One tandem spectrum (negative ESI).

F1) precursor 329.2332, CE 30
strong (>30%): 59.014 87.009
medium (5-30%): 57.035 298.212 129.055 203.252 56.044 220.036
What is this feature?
Assigned ions: 87.009 C3H3O3-, 59.014 C2H3O2-. Ion formula probably C18H33O5-. (p = 0.69) The spectrum may be mixed. tR 847 s.

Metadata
Organism: Caenorhabditis elegans
Instrument: Thermo Orbitrap ID-X Tribrid
Sample metadata: genotype: osm-8(dr170) ptr-23(dr180) double mutant; method: negative mode lipidomics, C18; material: whole worms (day 1 adults); time: day 1 adult; medium: NGM plates with OP50, 51 mM NaCl; chromatography: Reversed phase; Thermo Accucore Vanquish C18+ UHPLC (100 x 2.1mm, 1.5um)
Dataset: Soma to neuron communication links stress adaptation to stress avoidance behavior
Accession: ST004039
